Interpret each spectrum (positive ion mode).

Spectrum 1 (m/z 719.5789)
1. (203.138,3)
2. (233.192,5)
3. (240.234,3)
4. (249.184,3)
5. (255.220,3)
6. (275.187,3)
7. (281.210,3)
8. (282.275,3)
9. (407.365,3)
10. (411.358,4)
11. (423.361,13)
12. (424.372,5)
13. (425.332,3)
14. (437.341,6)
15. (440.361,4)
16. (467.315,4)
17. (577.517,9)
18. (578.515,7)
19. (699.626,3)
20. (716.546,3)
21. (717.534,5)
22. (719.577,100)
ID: Ion formula C42H80NaO7+; adduct and structure open. This ion alone may not settle the call. Retention 10.6 min.

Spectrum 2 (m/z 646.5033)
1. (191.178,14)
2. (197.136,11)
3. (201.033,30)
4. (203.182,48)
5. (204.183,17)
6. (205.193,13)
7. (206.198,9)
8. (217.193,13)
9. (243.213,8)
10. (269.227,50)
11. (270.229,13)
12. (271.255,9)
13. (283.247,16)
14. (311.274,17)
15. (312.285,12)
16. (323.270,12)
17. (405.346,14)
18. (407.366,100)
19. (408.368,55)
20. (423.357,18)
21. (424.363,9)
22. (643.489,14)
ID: Tentative composition C39H68NO6+. This ion alone may not settle the call. Retention 10.0 min.

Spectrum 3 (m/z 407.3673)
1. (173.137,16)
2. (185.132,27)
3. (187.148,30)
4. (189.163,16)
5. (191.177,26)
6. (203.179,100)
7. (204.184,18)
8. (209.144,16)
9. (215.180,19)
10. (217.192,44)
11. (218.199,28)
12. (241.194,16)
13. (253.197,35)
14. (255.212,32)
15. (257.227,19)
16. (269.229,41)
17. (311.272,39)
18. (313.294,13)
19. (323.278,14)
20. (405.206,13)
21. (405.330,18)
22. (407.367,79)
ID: Tentative composition C30H47+. Retention 10.6 min.

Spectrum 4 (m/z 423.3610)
1. (173.130,15)
2. (174.140,10) "C13H18+•"
3. (175.111,8) "C12H15O+"
4. (175.143,10)
5. (187.148,15) "C14H19+"
6. (189.166,16)
7. (191.184,13)
8. (199.146,16)
9. (203.140,9)
10. (203.181,18)
11. (205.192,10)
12. (213.162,9)
13. (217.159,100) "C15H21O+"
14. (218.164,41)
15. (231.171,10)
16. (241.195,15) "C18H25+"
17. (255.211,16) "C19H27+"
18. (269.225,11) "C20H29+"
19. (285.262,8)
20. (300.240,8)
21. (362.293,9)
22. (423.364,67) "C30H47O+ precursor"
ID: Tentative composition C30H47O+. Estimated probability 0.54. Retention 10.0 min.

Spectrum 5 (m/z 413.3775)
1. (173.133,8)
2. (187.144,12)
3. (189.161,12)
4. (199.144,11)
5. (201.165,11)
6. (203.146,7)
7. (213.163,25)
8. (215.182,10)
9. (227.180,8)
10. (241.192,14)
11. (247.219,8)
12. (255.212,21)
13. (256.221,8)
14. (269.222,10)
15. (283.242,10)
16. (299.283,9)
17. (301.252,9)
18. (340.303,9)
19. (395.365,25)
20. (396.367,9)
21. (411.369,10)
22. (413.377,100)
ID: Ion formula C29H49O+; adduct and structure open. Retention 10.8 min.

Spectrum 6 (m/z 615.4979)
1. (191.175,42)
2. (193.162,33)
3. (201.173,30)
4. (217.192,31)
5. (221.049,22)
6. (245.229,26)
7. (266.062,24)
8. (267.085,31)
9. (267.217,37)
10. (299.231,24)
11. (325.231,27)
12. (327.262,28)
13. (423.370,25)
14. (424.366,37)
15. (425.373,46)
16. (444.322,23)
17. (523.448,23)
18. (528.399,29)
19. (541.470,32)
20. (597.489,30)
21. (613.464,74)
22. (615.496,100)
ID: Ion formula C39H67O5+; adduct and structure open. A better scan would help confirm this. Some main peaks are unassigned, so the spectrum may be mixed. Retention 10.0 min.

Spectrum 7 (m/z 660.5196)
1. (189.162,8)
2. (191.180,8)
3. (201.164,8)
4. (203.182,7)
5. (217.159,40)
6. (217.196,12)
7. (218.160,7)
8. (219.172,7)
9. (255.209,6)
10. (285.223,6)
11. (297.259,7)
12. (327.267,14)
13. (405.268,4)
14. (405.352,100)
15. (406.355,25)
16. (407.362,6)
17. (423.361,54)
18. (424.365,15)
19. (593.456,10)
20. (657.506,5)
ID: C40H70NO6+; most likely C40H66O6 as [M+NH4]+. No structure assigned. Retention 10.3 min.

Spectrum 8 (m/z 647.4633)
1. (213.078,2)
2. (225.110,31) "C10H18NaO4+"
3. (226.113,2)
4. (405.352,4) "C30H45+"
5. (423.359,2) "C28H48NaO+"
6. (445.340,5)
7. (446.349,2)
8. (463.357,2) "C32H47O2+"
9. (587.433,3)
10. (647.463,100) "C40H64NaO5+ precursor"
ID: Tentative composition C40H64NaO5+. Estimated probability 0.75. Retention 10.4 min.
Structure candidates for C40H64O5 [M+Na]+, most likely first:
CC1(C)CCC2(COC(=O)CCCCCCCCC(=O)O)CCC3(C)C(=CCC4C5(C)CCC(=O)C(C)(C)C5CCC43C)C2C1 0.13
not listed 0.87

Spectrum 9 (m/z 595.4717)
1. (285.224,5)
2. (405.349,11) "C30H45+"
3. (423.362,100) "C30H47O+"
4. (424.366,26)
ID: Tentative composition C39H63O4+. Estimated probability 0.60. Retention 10.1 min.

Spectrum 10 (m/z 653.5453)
1. (190.125,13)
2. (192.138,16) "C12H18NO+"
3. (208.129,4)
4. (218.117,8) "C13H16NO2+"
5. (220.097,7) "C12H14NO3+"
6. (220.133,6) "C13H18NO2+"
7. (236.127,17)
8. (246.115,6)
9. (262.107,19) "C14H16NO4+"
10. (264.123,100) "C14H18NO4+"
11. (265.126,19)
12. (280.118,4) "C14H18NO5+"
13. (282.133,31) "C14H20NO5+"
14. (283.137,5)
15. (423.367,4)
16. (544.363,6)
17. (633.443,4)
ID: Tentative composition C38H73N2O6+. This ion alone may not settle the call. Estimated probability 0.64. Retention 10.5 min.

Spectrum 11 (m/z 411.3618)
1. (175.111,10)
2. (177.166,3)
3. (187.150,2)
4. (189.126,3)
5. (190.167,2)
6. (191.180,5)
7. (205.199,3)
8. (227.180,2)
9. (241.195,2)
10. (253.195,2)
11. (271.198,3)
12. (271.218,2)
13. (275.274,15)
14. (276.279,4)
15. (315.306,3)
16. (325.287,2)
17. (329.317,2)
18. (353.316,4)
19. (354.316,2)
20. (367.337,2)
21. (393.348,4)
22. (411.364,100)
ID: Tentative composition C29H47O+. Retention 10.6 min.

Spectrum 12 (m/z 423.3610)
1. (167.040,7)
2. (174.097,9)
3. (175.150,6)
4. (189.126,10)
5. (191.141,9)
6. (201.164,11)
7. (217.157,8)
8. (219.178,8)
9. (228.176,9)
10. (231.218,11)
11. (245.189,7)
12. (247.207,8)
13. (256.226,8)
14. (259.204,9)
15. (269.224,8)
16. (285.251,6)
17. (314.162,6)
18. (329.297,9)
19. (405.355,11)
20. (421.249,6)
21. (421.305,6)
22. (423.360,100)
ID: Tentative composition C30H47O+. A better scan would help confirm this. Retention 10.3 min.

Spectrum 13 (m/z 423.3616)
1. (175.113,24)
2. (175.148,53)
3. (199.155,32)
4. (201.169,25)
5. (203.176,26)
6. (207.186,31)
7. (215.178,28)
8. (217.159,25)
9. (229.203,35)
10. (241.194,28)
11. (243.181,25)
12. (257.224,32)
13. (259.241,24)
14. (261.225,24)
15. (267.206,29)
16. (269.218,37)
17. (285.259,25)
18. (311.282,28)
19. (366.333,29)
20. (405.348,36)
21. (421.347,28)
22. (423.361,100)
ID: Tentative composition C30H47O+. Some main peaks are unassigned, so the spectrum may be mixed. Retention 10.2 min.

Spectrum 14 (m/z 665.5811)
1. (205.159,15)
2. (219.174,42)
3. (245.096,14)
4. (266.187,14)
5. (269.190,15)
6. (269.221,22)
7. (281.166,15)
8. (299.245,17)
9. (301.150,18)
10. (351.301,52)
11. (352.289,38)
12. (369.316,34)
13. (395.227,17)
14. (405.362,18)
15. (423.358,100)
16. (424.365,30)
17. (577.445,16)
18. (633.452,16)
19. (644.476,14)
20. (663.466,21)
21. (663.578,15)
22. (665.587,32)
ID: Ion formula C40H77N2O5+; adduct and structure open. A better scan would help confirm this. Retention 10.3 min.

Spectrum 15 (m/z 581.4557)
1. (217.156,5)
2. (233.191,7) "C16H25O+"
3. (285.218,6)
4. (287.236,5) "C20H31O+"
5. (313.254,5)
6. (327.268,6) "C23H35O+"
7. (405.357,7)
8. (406.355,5)
9. (423.362,100) "C30H47O+"
10. (424.362,31)
11. (581.455,47) "C38H61O4+ precursor"
ID: Tentative composition C38H61O4+. Estimated probability 0.87. Retention 10.0 min.

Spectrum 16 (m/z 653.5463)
1. (190.087,5)
2. (190.124,11)
3. (192.138,10) "C12H18NO+"
4. (193.084,4)
5. (211.092,10) "C6H15N2O6+"
6. (216.101,9) "C13H14NO2+"
7. (218.117,8) "C13H16NO2+"
8. (220.097,22) "C12H14NO3+"
9. (234.111,8)
10. (236.128,9) "C13H18NO3+"
11. (262.106,63) "C14H16NO4+"
12. (263.110,16)
13. (264.123,100) "C14H18NO4+"
14. (265.124,19)
15. (280.117,13) "C14H18NO5+"
16. (282.132,29) "C14H20NO5+"
17. (283.135,7)
18. (380.315,7) "C23H42NO3+"
19. (544.360,13)
20. (545.357,4)
21. (633.451,8)
22. (651.470,5)
ID: Tentative composition C38H73N2O6+. This ion alone may not settle the call. Estimated probability 0.52. Retention 10.5 min.

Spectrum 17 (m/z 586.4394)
1. (362.187,4) "C20H29NO3P+"
2. (418.248,35) "C24H37NO3P+"
3. (419.254,6)
4. (474.314,100) "C28H45NO3P+"
5. (475.316,30)
6. (476.321,5)
7. (530.375,28) "C32H53NO3P+ (loss of C4H8)"
8. (531.378,10)
ID: C36H61NO3P+; most likely C36H60NO3P as [M+H]+. No structure assigned. Class: Benzene and substituted derivatives. Estimated probability 0.81. Retention 10.7 min.
Structure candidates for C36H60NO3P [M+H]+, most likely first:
CCCCN(CCCC)P(=O)(Oc1ccc(C(C)(C)C)cc1C(C)(C)C)Oc1ccc(C(C)(C)C)cc1C(C)(C)C (in silico) 0.11
CC(C)(C)c1cc(C(C)(C)C)c(OP(N)(=O)Oc2c(C(C)(C)C)cc(C(C)(C)C)cc2C(C)(C)C)c(C(C)(C)C)c1 (in silico) 0.03
not listed 0.86

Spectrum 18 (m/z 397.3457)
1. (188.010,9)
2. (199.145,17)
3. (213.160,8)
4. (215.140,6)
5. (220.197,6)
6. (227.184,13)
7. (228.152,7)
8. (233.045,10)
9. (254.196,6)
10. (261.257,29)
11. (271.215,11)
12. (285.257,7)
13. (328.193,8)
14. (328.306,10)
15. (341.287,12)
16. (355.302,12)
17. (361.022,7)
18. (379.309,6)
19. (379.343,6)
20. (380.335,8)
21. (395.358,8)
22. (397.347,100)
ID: Ion formula C28H45O+; adduct and structure open. Retention 10.3 min.

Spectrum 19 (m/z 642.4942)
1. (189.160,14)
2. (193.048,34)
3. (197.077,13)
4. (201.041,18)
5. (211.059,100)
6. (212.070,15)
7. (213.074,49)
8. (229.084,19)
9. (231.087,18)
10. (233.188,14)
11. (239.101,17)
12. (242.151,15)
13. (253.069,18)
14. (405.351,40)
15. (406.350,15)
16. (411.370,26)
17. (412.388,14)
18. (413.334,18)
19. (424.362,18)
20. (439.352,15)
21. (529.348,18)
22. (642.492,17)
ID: Tentative composition C36H68NO8+. This ion alone may not settle the call. Retention 10.4 min.

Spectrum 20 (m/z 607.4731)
1. (187.151,12)
2. (189.163,21)
3. (199.148,13) "C15H19+"
4. (201.163,21) "C15H21+"
5. (203.182,10)
6. (213.169,7)
7. (227.183,18)
8. (229.196,13) "C17H25+"
9. (241.193,9)
10. (253.199,8)
11. (267.214,10)
12. (269.228,11)
13. (281.220,7)
14. (283.241,9) "C21H31+"
15. (285.271,7)
16. (295.244,9)
17. (405.352,100) "C30H45+"
18. (406.351,23)
19. (423.353,10)
20. (433.313,7)
21. (577.386,7)
22. (605.450,18)
ID: Tentative composition C40H63O4+. A better scan would help confirm this. Estimated probability 0.87. Retention 10.2 min.

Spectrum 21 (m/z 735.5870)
1. (225.118,9)
2. (279.136,15)
3. (280.110,8)
4. (280.131,9)
5. (363.258,11)
6. (391.257,100)
7. (392.263,36) "C19H38NO7+"
8. (393.270,8)
9. (406.350,9) "C22H48NO5+"
10. (409.268,14) "C22H37N2O5+"
11. (493.401,11) "C29H53N2O4+"
12. (521.394,36) "C30H53N2O5+"
13. (522.406,15)
14. (539.400,26)
15. (623.451,10)
16. (624.452,16)
17. (651.525,43)
18. (679.552,9) "C41H75O7+ (loss of C2H4N2)"
19. (732.420,17)
20. (732.550,16)
21. (733.560,13)
22. (735.592,30) "C43H79N2O7+ precursor"
ID: Tentative composition C43H79N2O7+. Estimated probability 0.54. Retention 10.7 min.

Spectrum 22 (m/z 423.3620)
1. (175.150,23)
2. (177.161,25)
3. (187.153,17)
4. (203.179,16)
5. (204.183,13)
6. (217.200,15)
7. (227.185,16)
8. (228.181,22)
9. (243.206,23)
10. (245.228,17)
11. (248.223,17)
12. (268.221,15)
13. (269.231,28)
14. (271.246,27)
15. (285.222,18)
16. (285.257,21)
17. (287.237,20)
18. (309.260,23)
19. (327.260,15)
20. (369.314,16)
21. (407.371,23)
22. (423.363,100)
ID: Tentative composition C30H47O+. Some main peaks are unassigned, so the spectrum may be mixed. Retention 10.3 min.

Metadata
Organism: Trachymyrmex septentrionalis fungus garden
Mass spectrometer: maXis
Sample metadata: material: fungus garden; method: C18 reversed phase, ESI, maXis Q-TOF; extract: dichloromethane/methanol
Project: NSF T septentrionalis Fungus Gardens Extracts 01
